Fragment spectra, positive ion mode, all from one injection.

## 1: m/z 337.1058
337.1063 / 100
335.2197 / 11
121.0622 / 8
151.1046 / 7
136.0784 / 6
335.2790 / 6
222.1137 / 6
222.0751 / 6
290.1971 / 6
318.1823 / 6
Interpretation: Ion formula probably C18H18NaO5+. This scan alone may not settle the call. RT 3.7 min.

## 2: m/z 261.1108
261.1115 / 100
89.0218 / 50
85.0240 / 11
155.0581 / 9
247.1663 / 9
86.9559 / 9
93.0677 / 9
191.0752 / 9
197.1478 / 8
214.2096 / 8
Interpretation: Ion formula probably C13H18NaO4+. This scan alone may not settle the call. RT 4.1 min.

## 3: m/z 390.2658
85.0278 / 100 "C4H5O2+"
390.2653 / 99 "precursor"
388.3084 / 37
331.1903 / 21 "C20H27O4+ loss of C3H9N"
131.0861 / 21 "C10H11+"
81.0692 / 19 "C6H9+"
370.2803 / 17
119.0874 / 13
183.0646 / 13
145.1026 / 11 "C11H13+"
Interpretation: Composition C23H36NO4+; not identified further. This scan alone may not settle the call. (p = 0.91). RT 4.2 min.

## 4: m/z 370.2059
370.2052 / 100 "precursor"
310.1854 / 46 "C17H28NO2S+ loss of C2H4O2"
132.0107 / 39
324.1975 / 28
355.2639 / 24
105.0703 / 19 "C8H9+"
189.1643 / 18 "C14H21+ loss of C5H11NO4S"
145.1004 / 18
133.1024 / 15 "C10H13+"
121.1017 / 13 "C9H13+"
Interpretation: Ion formula probably C19H32NO4S+. (p = 0.83). RT 3.9 min.

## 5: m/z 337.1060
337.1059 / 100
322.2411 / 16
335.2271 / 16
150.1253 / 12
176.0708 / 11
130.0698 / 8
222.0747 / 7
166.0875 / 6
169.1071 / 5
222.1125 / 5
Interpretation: Ion formula probably C18H18NaO5+. This scan alone may not settle the call. RT 3.7 min.

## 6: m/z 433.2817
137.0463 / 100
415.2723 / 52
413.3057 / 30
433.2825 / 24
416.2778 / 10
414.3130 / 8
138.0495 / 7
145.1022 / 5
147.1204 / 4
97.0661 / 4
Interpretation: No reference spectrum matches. Candidate ion formulas, none certain: C23H37N4O4+ (58% of fragment height). Precursor loses H2O to 415.2723. RT 4.2 min.

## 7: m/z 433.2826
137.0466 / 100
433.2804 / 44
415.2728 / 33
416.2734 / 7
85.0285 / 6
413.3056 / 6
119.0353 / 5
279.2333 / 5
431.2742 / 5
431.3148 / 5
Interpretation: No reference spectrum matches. Candidate ion formulas, none certain: C23H37N4O4+ (56% of fragment height). Precursor loses H2O to 415.2728. Low-mass fragments fit 85.0285 C4H5O2+. RT 4.3 min.

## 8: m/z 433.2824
137.0464 / 100 "C5H5N4O+"
415.2723 / 33 "C23H35N4O3+ loss of H2O"
433.2802 / 28 "precursor"
413.3080 / 8
416.2831 / 8
138.0493 / 6
119.0365 / 5 "C5H3N4+"
81.0710 / 4 "C6H9+"
121.0649 / 3
135.1165 / 3
Interpretation: Ion formula probably C23H37N4O4+. (p = 0.61). RT 4.2 min.

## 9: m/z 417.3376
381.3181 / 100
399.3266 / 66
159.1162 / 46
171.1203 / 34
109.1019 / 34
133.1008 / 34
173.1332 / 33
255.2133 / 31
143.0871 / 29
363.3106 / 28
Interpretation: Composition C27H45O3+; not identified further. RT 4.0 min.

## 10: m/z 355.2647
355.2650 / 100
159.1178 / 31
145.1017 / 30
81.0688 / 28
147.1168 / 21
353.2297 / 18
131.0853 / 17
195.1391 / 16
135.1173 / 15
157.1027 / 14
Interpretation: Composition C24H35O2+; not identified further. RT 3.7 min.

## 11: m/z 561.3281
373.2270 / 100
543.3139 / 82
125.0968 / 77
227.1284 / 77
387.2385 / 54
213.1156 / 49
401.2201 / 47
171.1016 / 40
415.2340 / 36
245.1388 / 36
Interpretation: Composition C28H49O11+; not identified further. RT 4.2 min.

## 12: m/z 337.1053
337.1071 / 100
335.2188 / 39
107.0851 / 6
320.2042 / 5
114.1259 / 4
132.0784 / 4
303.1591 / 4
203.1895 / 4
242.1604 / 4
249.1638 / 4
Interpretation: Ion formula probably C18H18NaO5+. RT 4.3 min.

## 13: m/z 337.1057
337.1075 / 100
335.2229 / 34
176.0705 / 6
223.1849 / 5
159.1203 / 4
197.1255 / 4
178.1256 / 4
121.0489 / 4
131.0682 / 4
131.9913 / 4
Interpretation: Ion formula probably C18H18NaO5+. This scan alone may not settle the call. RT 4.3 min.

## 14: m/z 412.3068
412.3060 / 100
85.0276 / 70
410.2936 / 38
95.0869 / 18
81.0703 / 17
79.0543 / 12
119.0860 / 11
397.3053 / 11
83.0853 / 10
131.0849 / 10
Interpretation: Ion formula probably C23H42NO5+. RT 4.1 min.

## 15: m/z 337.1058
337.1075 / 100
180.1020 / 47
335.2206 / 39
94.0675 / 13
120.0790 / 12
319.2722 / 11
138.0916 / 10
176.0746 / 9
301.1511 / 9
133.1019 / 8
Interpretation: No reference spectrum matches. No confident formula. Low-mass fragments fit 133.1019 C10H13+. RT 4.0 min.

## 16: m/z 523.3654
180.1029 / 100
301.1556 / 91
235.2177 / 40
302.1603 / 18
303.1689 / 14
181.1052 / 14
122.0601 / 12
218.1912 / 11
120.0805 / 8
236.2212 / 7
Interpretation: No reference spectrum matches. No confident formula. Low-mass fragments fit 120.0805 C8H10N+. RT 3.8 min.

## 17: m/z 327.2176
291.1964 / 100 "C18H27O3+ loss of 2 H2O"
273.1879 / 90
263.2023 / 50 "C17H27O2+ loss of CH2O2 + H2O"
81.0696 / 30 "C6H9+"
93.0697 / 22 "C7H9+"
121.1030 / 22
131.0873 / 21
135.1167 / 21 "C10H15+ loss of C8H16O5"
95.0849 / 20
292.1979 / 19
Interpretation: C18H31O5+; most likely C18H30O5 as [M+H]+. No structure assigned. (p = 0.82). RT 4.0 min.

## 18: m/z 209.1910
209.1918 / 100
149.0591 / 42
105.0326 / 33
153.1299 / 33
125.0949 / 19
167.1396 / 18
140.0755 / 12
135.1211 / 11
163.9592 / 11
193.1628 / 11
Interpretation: Ion formula probably C14H25O+. RT 4.3 min.

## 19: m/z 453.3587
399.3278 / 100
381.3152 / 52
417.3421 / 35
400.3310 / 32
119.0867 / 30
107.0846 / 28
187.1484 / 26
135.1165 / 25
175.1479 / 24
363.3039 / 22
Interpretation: Composition C27H49O5+; not identified further. RT 4.0 min.

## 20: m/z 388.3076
388.3072 / 100 "precursor"
85.0282 / 42 "C4H5O2+"
105.0700 / 19 "C8H9+"
386.2913 / 14
145.0490 / 5
95.0875 / 4
79.0554 / 4 "C6H7+"
86.0313 / 3
165.1257 / 3
144.1064 / 3
Interpretation: Ion formula probably C21H42NO5+. Likely class: Fatty Acyls. (p = 0.61). RT 4.1 min.

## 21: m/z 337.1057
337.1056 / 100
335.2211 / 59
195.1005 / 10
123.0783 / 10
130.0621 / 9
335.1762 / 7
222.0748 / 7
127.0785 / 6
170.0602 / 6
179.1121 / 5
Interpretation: Ion formula probably C18H18NaO5+. RT 4.2 min.

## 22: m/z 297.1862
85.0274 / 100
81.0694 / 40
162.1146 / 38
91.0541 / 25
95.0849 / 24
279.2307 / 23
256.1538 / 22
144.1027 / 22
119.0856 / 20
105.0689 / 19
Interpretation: Ion formula probably C20H25O2+. This scan alone may not settle the call. RT 4.1 min.

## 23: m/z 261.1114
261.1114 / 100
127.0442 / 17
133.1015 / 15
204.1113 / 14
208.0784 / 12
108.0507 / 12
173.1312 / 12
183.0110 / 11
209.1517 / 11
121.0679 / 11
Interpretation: Ion formula probably C13H18NaO4+. This scan alone may not settle the call. RT 4.3 min.

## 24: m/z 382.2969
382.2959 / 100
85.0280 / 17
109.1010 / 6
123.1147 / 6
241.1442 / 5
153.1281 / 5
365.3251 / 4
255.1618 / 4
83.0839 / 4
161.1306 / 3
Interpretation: Composition C22H40NO4+; not identified further. RT 4.2 min.

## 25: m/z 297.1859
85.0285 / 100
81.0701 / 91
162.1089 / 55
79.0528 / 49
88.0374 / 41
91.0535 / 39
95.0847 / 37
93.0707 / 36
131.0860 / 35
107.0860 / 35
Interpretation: Composition C20H25O2+; not identified further. RT 4.1 min.

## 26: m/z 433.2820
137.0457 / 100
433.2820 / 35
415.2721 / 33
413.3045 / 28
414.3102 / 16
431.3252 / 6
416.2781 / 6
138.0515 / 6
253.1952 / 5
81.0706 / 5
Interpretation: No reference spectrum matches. Candidate ion formulas, none certain: C23H37N4O4+ (53% of fragment height). Precursor loses H2O to 415.2721. RT 4.2 min.

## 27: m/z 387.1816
105.0698 / 100 "C8H9+"
121.0652 / 18 "C8H9O+"
106.0737 / 7
147.0660 / 6 "C6H11O4+"
93.0698 / 4
129.0565 / 4
369.2468 / 3
85.0281 / 3
111.0436 / 2
Interpretation: Tentatively Cc1ccc(C2OC3COC(c4ccc(C)cc4)OC3C(C(O)CO)O2)cc1 (C22H26O6, [M+H]+). (p = 0.50). RT 4.1 min.
Chance of each structure for C22H26O6 [M+H]+: Cc1ccc(C2OC3COC(c4ccc(C)cc4)OC3C(C(O)CO)O2)cc1 0.50; Cc1ccc(C2OCC(C3OC(c4ccc(C)cc4)OC3C(O)CO)O2)cc1 0.05; Cc1ccc(C2OCC(C(O)C(O)C3COC(c4ccc(C)cc4)O3)O2)cc1 0.04; something else 0.41

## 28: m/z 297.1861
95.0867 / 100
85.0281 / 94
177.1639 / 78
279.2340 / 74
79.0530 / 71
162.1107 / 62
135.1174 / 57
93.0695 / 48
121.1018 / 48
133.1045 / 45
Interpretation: Ion formula probably C20H25O2+. RT 4.2 min.

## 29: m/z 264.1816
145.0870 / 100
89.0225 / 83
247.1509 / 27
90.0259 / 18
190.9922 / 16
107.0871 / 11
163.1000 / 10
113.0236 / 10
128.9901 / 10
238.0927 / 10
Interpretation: Ion formula probably C12H26NO5+. RT 4.1 min.

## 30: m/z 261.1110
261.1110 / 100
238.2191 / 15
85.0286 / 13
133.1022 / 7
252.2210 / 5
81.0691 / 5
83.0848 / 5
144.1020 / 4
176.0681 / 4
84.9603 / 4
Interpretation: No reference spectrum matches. No confident formula. Low-mass fragments fit 133.1022 C10H13+, 85.0286 C4H5O2+. RT 3.7 min.

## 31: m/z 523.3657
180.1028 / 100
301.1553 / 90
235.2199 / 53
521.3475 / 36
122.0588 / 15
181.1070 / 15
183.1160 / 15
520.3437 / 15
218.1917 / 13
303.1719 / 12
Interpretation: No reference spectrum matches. No confident formula. RT 3.8 min.

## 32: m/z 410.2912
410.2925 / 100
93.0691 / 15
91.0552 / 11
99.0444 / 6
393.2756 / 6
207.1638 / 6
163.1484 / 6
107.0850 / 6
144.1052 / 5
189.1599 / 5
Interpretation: Ion formula probably C23H40NO5+. RT 4.2 min.

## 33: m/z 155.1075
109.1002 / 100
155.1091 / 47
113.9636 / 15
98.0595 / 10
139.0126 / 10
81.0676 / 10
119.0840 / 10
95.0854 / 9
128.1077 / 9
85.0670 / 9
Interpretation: Composition C9H15O2+; not identified further. This scan alone may not settle the call. RT 3.8 min.

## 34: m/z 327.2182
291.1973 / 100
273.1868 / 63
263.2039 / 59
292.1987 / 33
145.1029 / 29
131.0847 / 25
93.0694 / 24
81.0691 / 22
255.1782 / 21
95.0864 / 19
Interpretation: Ion formula probably C18H31O5+. This scan alone may not settle the call. RT 4.1 min.

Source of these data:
Source: Homo sapiens
Acquired on: maXis
Run details: cesarean delivery: No; clinical group: rotavirus vaccine responder; extract: 90% ethanol; material: stool; treatment: antibiotic use: <6 months
Dataset: CMI - UVA Fecal Metabolomics Rotavirus Dataset
Tags: CMI, GNPS, Fecal, Metabolomics
